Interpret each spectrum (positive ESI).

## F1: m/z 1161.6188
strong (20-100%): 70.0655 [C4H8N+] / 74.0605 [C3H8NO+] / 86.0966 [C5H12N+] / 129.1025 [C6H13N2O+] / 147.1132 [C6H15N2O2+] / 173.0925 [C7H13N2O3+] / 197.1288 / 215.1396 [C10H19N2O3+] / 243.1344 / 268.1295 / 308.1606 / 326.1715 / 397.2086 / 563.2875
Identity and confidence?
Tentative composition C50H89N12O17S+. Estimated probability 0.53. RT 2.8 min.

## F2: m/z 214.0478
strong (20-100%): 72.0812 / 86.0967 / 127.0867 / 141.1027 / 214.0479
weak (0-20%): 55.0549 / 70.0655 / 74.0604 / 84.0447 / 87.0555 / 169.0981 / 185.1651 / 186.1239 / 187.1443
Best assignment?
Tentative composition C10H9NNaO3+. Another ion of the same compound would help confirm this. Much of the strong signal is not assigned to this ion. RT 2.2 min.

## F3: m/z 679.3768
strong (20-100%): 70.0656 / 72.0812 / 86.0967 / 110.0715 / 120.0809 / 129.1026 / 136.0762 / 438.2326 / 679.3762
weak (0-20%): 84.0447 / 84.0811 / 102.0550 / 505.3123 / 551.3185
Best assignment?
Candidate ion formulas, none certain: C30H55N4O13+ (100% of fragment height). If C30H55N4O13+: peaks explained: 551.3185 C25H47N2O11+, 505.3123 C24H45N2O9+, 136.0762 C8H10NO+, 129.1026 C6H13N2O+, 120.0809 C8H10N+, 110.0715 C5H8N3+, 102.0550 C4H8NO2+, 86.0967 C5H12N+, 84.0811 C5H10N+, 84.0447 C4H6NO+, 72.0812 C4H10N+, 70.0656 C4H8N+. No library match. RT 3.0 min.

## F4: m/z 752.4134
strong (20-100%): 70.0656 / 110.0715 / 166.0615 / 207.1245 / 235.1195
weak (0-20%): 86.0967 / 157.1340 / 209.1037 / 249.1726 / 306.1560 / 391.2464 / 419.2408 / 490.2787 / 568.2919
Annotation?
By mass alone: 157.1340 C8H17N2O+, 110.0715 C5H8N3+, 86.0967 C5H12N+, 70.0656 C4H8N+. Possible markers: 110.0715 (histidine immonium), 70.0656 (proline immonium). Formula: undetermined. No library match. RT 2.8 min.

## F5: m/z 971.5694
strong (20-100%): 70.0656 [C4H8N+] / 72.0811 [C4H10N+] / 86.0967 [C5H12N+] / 120.0812 [C8H10N+] / 157.0975 [C7H13N2O2+] / 167.0818 [C8H11N2O2+] / 185.0926 [C8H13N2O3+] / 219.1499 [C13H19N2O+] / 280.1656 [C14H22N3O3+] / 298.1766
weak (0-20%): 112.0870 [C5H10N3+] / 115.0869 [C5H11N2O+] / 197.1036 [C8H13N4O2+] / 247.1441 [C14H19N2O2+]
Which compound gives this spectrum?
Tentative composition C46H75N12O11+. Estimated probability 0.64. RT 3.1 min.

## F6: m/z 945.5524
strong (20-100%): 70.0655 [C4H8N+] / 72.0812 [C4H10N+] / 86.0966 [C5H12N+] / 120.0810 [C8H10N+] / 143.1181 [C7H15N2O+] / 167.0818 [C8H11N2O2+] / 171.1132 [C8H15N2O2+] / 175.1194 [C6H15N4O2+] / 185.0923 [C8H13N2O3+]
weak (0-20%): 112.0871 [C5H10N3+] / 157.0975 [C7H13N2O2+] / 158.0926 [C6H12N3O2+] / 280.1657 [C14H22N3O3+] / 298.1763 [C14H24N3O4+]
Annotation?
Tentative composition C44H73N12O11+. Estimated probability 0.88. RT 3.1 min.

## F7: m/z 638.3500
strong (20-100%): 70.0655 [C4H8N+] / 72.0811 [C4H10N+] / 84.0812 [C5H10N+] / 86.0967 [C5H12N+] / 102.0551 [C4H8NO2+] / 110.0713 [C5H8N3+] / 120.0811 [C8H10N+] / 129.1024 [C6H13N2O+] / 136.0760 [C8H10NO+] / 175.1198 [C6H15N4O2+] / 207.1136 [C11H15N2O2+] / 397.2029 / 638.3460 [C27H49N7NaO9+ (precursor)]
weak (0-20%): 464.2823
Annotation?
Tentative composition C27H49N7NaO9+. Another ion of the same compound would help confirm this. Estimated probability 0.70. RT 2.3 min.

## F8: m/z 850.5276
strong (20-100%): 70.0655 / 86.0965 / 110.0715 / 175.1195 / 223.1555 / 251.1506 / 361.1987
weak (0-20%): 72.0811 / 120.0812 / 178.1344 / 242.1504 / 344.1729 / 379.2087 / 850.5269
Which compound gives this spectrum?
By mass alone: 120.0812 C8H10N+, 110.0715 C5H8N3+, 86.0965 C5H12N+, 72.0811 C4H10N+, 70.0655 C4H8N+. Possible markers: 110.0715 (histidine immonium), 86.0965 (leucine or isoleucine immonium), 70.0655 (proline immonium). Formula: undetermined. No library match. RT 2.7 min.

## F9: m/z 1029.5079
strong (20-100%): 70.0655 [C4H8N+] / 84.0810 [C5H10N+] / 86.0965 [C5H12N+] / 104.0529 [C4H10NS+] / 120.0809 [C8H10N+] / 129.1021 [C6H13N2O+] / 147.1127 [C6H15N2O2+] / 181.0972 [C9H13N2O2+] / 206.1001 / 248.1610 [C10H22N3O4+] / 251.1216 / 279.1165 / 288.1341 / 446.2615
Identity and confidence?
Tentative composition C48H73N10O13S+. Estimated probability 0.72. RT 2.9 min.
Structure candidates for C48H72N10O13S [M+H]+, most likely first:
CSCCC(N)C(=O)NC(Cc1ccccc1)C(=O)NC(C)C(=O)NC(CO)C(=O)NC(Cc1ccccc1)C(=O)N1CCCC1C(=O)NC(C(=O)NC(C(=O)NC(CCCCN)C(=O)O)C(C)O)C(C)O (in silico), p=0.12
other, p=0.88

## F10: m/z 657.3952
strong (20-100%): 70.0655 [C4H8N+] / 86.0966 [C5H12N+] / 110.0714 [C5H8N3+] / 147.0766 [C5H11N2O3+] / 200.1396 [C9H18N3O2+] / 228.1348 [C10H18N3O3+]
weak (0-20%): 72.0811 [C4H10N+] / 84.0446 [C4H6NO+] / 84.0809 [C5H10N+] / 120.0810 [C8H10N+] / 129.1022 [C6H13N2O+] / 130.0501 [C5H8NO3+] / 183.1130 [C9H15N2O2+] / 398.2404
What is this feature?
Tentative composition C29H53N8O9+. Estimated probability 0.64. RT 3.0 min.

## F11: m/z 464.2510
strong (20-100%): 70.0655 [C4H8N+] / 72.0812 [C4H10N+] / 86.0966 [C5H12N+] / 120.0809 [C8H10N+] / 157.1338 [C8H17N2O+]
weak (0-20%): 84.0811 [C5H10N+] / 87.0555 [C3H7N2O+] / 110.0715 [C5H8N3+] / 129.1024 [C6H13N2O+] / 136.0760 [C8H10NO+] / 185.1288 [C9H17N2O2+] / 246.0762 [C13H12NO4+] / 263.1030 [C13H15N2O4+] / 280.1291 [C13H18N3O4+]
Best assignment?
Tentative composition C22H34N5O6+. The call may need more than this one scan. Estimated probability 0.56. RT 2.9 min.
Structure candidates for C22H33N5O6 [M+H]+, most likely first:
NCC(=O)N1CCCC1C(=O)N1CCCC1C(=O)N1CCCC1C(=O)N1CCCC1C(=O)O, p=0.39
other, p=0.61

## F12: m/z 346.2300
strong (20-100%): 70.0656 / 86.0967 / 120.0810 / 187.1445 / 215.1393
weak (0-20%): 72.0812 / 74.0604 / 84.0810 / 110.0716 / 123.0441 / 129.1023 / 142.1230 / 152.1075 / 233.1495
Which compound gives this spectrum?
By mass alone: 142.1230 C8H16NO+, 129.1023 C6H13N2O+, 123.0441 C7H7O2+, 120.0810 C8H10N+, 110.0716 C5H8N3+, 86.0967 C5H12N+, 84.0810 C5H10N+, 74.0604 C3H8NO+, 72.0812 C4H10N+, 70.0656 C4H8N+. Possible markers: 120.0810 (phenylalanine immonium), 86.0967 (leucine or isoleucine immonium), 70.0656 (proline immonium). Formula: undetermined. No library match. RT 2.7 min.

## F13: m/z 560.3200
strong (20-100%): 70.0655 [C4H8N+] / 72.0812 [C4H10N+] / 84.0447 [C4H6NO+] / 84.0810 [C5H10N+] / 86.0966 [C5H12N+] / 101.0712 [C4H9N2O+] / 110.0714 [C5H8N3+] / 129.1026 [C6H13N2O+] / 159.0919 [C10H11N2+] / 201.1236 [C9H17N2O3+] / 447.2331 [C19H32N6NaO5+] / 560.3182 [C25H43N7NaO6+ (precursor)]
weak (0-20%): 147.1131 [C6H15N2O2+] / 344.2067
Which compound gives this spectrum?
Likely formula C25H43N7O6 ([M+Na]+, ion C25H43N7NaO6+). Another ion of the same compound would help confirm this. Estimated probability 0.76. RT 2.6 min.

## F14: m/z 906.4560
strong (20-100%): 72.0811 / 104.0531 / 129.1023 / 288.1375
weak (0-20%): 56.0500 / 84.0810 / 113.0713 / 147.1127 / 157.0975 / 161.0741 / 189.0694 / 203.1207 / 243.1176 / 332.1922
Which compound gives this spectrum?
By mass alone: 157.0975 C7H13N2O2+, 147.1127 C6H15N2O2+, 129.1023 C6H13N2O+, 113.0713 C5H9N2O+, 84.0810 C5H10N+, 72.0811 C4H10N+, 56.0500 C3H6N+. Formula: undetermined. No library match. RT 2.4 min.

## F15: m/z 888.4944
strong (20-100%): 70.0655 [C4H8N+] / 72.0812 [C4H10N+] / 84.0810 [C5H10N+] / 86.0967 [C5H12N+] / 129.1023 [C6H13N2O+] / 143.0821 [C6H11N2O2+] / 147.1132 [C6H15N2O2+] / 159.0920 [C10H11N2+] / 204.1348 [C8H18N3O3+] / 211.1452 [C11H19N2O2+] / 269.1249 [C11H17N4O4+] / 390.2141
weak (0-20%): 115.0868 [C5H11N2O+] / 258.1455
What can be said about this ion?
Tentative composition C41H66N11O11+. Estimated probability 0.65. RT 2.8 min.

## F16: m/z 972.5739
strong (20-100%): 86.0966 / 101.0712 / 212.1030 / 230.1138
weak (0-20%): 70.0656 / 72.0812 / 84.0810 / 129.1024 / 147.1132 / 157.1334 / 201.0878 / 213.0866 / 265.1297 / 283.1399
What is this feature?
By mass alone: 147.1132 C6H15N2O2+, 129.1024 C6H13N2O+, 101.0712 C4H9N2O+, 86.0966 C5H12N+, 84.0810 C5H10N+, 72.0812 C4H10N+, 70.0656 C4H8N+. Possible markers: 86.0966 (leucine or isoleucine immonium), 70.0656 (proline immonium). Formula: undetermined. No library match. RT 3.0 min.

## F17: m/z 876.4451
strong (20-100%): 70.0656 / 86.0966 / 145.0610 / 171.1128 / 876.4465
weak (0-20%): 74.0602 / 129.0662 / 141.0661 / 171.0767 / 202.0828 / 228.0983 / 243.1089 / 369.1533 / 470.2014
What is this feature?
By mass alone: 171.0767 C7H11N2O3+, 145.0610 C5H9N2O3+, 141.0661 C6H9N2O2+, 129.0662 C5H9N2O2+, 86.0966 C5H12N+, 74.0602 C3H8NO+, 70.0656 C4H8N+. Possible markers: 70.0656 (proline immonium). Formula: undetermined. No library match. RT 2.8 min.

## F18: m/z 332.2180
strong (20-100%): 86.0967 [C5H12N+] / 173.1288 [C8H17N2O2+] / 201.1236 [C9H17N2O3+]
weak (0-20%): 60.0449 [C2H6NO+] / 70.0655 [C4H8N+] / 72.0811 [C4H10N+] / 84.0811 [C5H10N+] / 87.0555 [C3H7N2O+] / 110.0715 [C5H8N3+] / 120.0810 [C8H10N+] / 128.1074 [C7H14NO+] / 129.1022 [C6H13N2O+] / 132.1020 [C6H14NO2+] / 219.1342
Best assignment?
[M+H]+ of C15H29N3O5; a weak lead is Ser-Ile-Leu, CCC(C)C(NC(=O)C(N)CO)C(=O)NC(CC(C)C)C(=O)O or something close to it. Class: Carboxylic acids and derivatives. Estimated probability 0.51. RT 2.6 min.
Structure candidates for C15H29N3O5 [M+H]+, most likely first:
Ser-Ile-Ile, CCC(C)C(NC(=O)C(NC(=O)C(N)CO)C(C)CC)C(=O)O, p=0.16
Ser-Ile-Leu, CCC(C)C(NC(=O)C(N)CO)C(=O)NC(CC(C)C)C(=O)O, p=0.10
Ser-Leu-Leu, CC(C)CC(NC(=O)C(CC(C)C)NC(=O)C(N)CO)C(=O)O, p=0.04
Ser-Leu-Ile, CCC(C)C(NC(=O)C(CC(C)C)NC(=O)C(N)CO)C(=O)O, p=0.04
other, p=0.66

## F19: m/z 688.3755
strong (20-100%): 70.0656 [C4H8N+] / 86.0967 [C5H12N+] / 447.2339 / 514.3122 / 560.3189 / 688.3774 [C30H51N9NaO8+ (precursor)]
weak (0-20%): 72.0812 [C4H10N+] / 84.0811 [C5H10N+] / 129.1024 [C6H13N2O+] / 147.1131 [C6H15N2O2+] / 155.0816 [C7H11N2O2+] / 244.1654 [C11H22N3O3+] / 344.2054 / 643.3509
What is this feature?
Likely formula C30H51N9O8 ([M+Na]+, ion C30H51N9NaO8+). Estimated probability 0.90. RT 2.4 min.

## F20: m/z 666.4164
strong (20-100%): 70.0655 [C4H8N+] / 72.0811 [C4H10N+] / 86.0967 [C5H12N+] / 110.0714 [C5H8N3+] / 381.2102 / 425.2375 / 538.3221 / 666.4181 [C30H57N7NaO8+ (precursor)]
weak (0-20%): 84.0810 [C5H10N+] / 120.0807 [C8H10N+] / 136.0763 [C8H10NO+] / 278.1848 [C13H25N3NaO2+] / 324.1895 / 379.2329
Best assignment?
Likely formula C30H57N7O8 ([M+Na]+, ion C30H57N7NaO8+). Class: Carboxylic acids and derivatives. Another ion of the same compound would help confirm this. Estimated probability 0.90. RT 2.8 min.

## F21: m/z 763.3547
strong (20-100%): 498.2366 / 763.3566 [C31H52N10NaO9S+ (precursor)]
weak (0-20%): 70.0657 [C4H8N+] / 86.0964 [C5H12N+] / 132.0536 [C5H7N3Na+] / 260.1132 / 271.0814 / 279.1447 / 317.1337 / 345.1305 / 416.2048 / 547.2411 / 607.4921 / 626.2979
What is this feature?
Likely formula C31H52N10O9S ([M+Na]+, ion C31H52N10NaO9S+). Another ion of the same compound would help confirm this. Estimated probability 0.74. RT 2.3 min.

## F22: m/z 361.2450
strong (20-100%): 84.0810 [C5H10N+] / 86.0967 [C5H12N+] / 129.1024 [C6H13N2O+] / 130.0865 [C6H12NO2+] / 147.1131 [C6H15N2O2+] / 187.1444 [C9H19N2O2+] / 361.2452 [C16H33N4O5+ (precursor)]
weak (0-20%): 70.0655 [C4H8N+] / 72.0812 [C4H10N+] / 101.0712 [C4H9N2O+] / 110.0715 [C5H8N3+] / 120.0809 [C8H10N+] / 143.1183 [C7H15N2O+] / 215.1395 [C10H19N2O3+]
Identity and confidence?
Likely formula C16H32N4O5 ([M+H]+, ion C16H33N4O5+). Estimated probability 0.99. RT 2.8 min.
Structure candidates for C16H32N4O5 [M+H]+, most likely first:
threonylisoleucyllysine, CCC(C)C(NC(=O)C(N)C(C)O)C(=O)NC(CCCCN)C(=O)O, p=0.18
threonylleucyllysine, CC(C)CC(NC(=O)C(N)C(C)O)C(=O)NC(CCCCN)C(=O)O, p=0.05
other, p=0.77

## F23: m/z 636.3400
strong (20-100%): 70.0656 [C4H8N+] / 72.0812 [C4H10N+] / 84.0810 [C5H10N+] / 86.0966 [C5H12N+] / 110.0713 [C5H8N3+] / 120.0810 [C8H10N+] / 129.1024 [C6H13N2O+] / 143.1181 [C7H15N2O+] / 155.0814 [C7H11N2O2+] / 171.1133 [C8H15N2O2+] / 185.1294 [C9H17N2O2+] / 215.1397 [C10H19N2O3+] / 249.1241 [C13H17N2O3+] / 256.1655 [C12H22N3O3+]
What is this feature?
Tentative composition C26H50N7O9S+. Another ion of the same compound would help confirm this. Estimated probability 0.59. RT 2.4 min.

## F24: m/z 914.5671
strong (20-100%): 72.0812 [C4H10N+] / 86.0966 [C5H12N+] / 101.0711 [C4H9N2O+] / 129.1024 [C6H13N2O+] / 147.1132 [C6H15N2O2+] / 171.1132 [C8H15N2O2+] / 212.1026 [C9H14N3O3+] / 228.1346 [C10H18N3O3+] / 230.1142 [C9H16N3O4+] / 293.1617 [C14H21N4O3+] / 294.1454 / 311.1716 / 312.1557 [C14H22N3O5+]
weak (0-20%): 382.2078
What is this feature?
Tentative composition C41H76N11O12+. Estimated probability 0.69. RT 2.6 min.

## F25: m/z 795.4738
strong (20-100%): 70.0656 [C4H8N+] / 86.0967 [C5H12N+] / 141.1024 [C7H13N2O+] / 175.1195 [C6H15N4O2+] / 199.1807 [C11H23N2O+] / 227.1035 / 227.1755 [C12H23N2O2+] / 384.1906 [C17H22N9O2+] / 481.2406 [C21H33N6O7+] / 795.4733 [C36H63N10O10+ (precursor)]
weak (0-20%): 116.0707 [C5H10NO2+] / 126.0553 [C6H8NO2+] / 199.1082 [C9H15N2O3+] / 341.1823
What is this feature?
Tentative composition C36H63N10O10+. Another ion of the same compound would help confirm this. Estimated probability 0.64. RT 2.2 min.

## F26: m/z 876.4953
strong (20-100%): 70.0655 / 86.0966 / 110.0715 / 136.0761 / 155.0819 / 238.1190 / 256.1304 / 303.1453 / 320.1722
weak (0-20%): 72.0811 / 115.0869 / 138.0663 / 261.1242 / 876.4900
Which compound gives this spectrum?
By mass alone: 155.0819 C7H11N2O2+, 138.0663 C6H8N3O+, 136.0761 C8H10NO+, 115.0869 C5H11N2O+, 110.0715 C5H8N3+, 86.0966 C5H12N+, 72.0811 C4H10N+, 70.0655 C4H8N+. Possible markers: 136.0761 (tyrosine immonium), 110.0715 (histidine immonium), 86.0966 (leucine or isoleucine immonium). Formula: undetermined. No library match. RT 2.7 min.

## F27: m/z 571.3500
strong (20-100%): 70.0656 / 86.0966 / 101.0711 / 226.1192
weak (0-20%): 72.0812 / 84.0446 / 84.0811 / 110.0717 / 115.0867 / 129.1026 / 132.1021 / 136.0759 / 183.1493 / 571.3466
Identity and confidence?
By mass alone: 136.0759 C8H10NO+, 132.1021 C6H14NO2+, 129.1026 C6H13N2O+, 115.0867 C5H11N2O+, 101.0711 C4H9N2O+, 86.0966 C5H12N+, 84.0811 C5H10N+, 84.0446 C4H6NO+, 72.0812 C4H10N+, 70.0656 C4H8N+. Possible markers: 86.0966 (leucine or isoleucine immonium), 84.0446 (glutamate or glutamine fragment), 70.0656 (proline immonium). Candidate ion formulas, none certain: C31H47N4O6+ (93% of fragment height). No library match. RT 2.7 min.

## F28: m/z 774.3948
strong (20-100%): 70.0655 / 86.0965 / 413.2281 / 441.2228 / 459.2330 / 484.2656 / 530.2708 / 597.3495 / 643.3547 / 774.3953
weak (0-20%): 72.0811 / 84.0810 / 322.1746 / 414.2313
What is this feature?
By mass alone: 86.0965 C5H12N+, 84.0810 C5H10N+, 72.0811 C4H10N+, 70.0655 C4H8N+. Possible markers: 86.0965 (leucine or isoleucine immonium), 70.0655 (proline immonium). Formula: undetermined. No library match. RT 2.8 min.

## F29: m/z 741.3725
strong (20-100%): 110.0714 [C5H8N3+] / 155.0934 [C6H11N4O+] / 249.0990 / 266.1248
weak (0-20%): 70.0657 [C4H8N+] / 72.0810 [C4H10N+] / 84.0811 [C5H10N+] / 86.0967 [C5H12N+] / 129.1023 [C6H13N2O+] / 186.0879 [C7H12N3O3+] / 285.1559 / 305.1388 / 323.1463 / 394.2191
What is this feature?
Likely formula C31H52N10O9S ([M+H]+, ion C31H53N10O9S+). Class: Carboxylic acids and derivatives. Estimated probability 0.79. RT 2.3 min.

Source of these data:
Organism or sample type: Mus musculus
Instrument: Q Exactive
Preparation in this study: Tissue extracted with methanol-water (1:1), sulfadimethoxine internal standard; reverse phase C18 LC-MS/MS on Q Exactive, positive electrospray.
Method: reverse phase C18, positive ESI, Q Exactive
Extract: methanol-water (1:1)
Dataset: ABX 3D Mouse Plates 1-16
Repository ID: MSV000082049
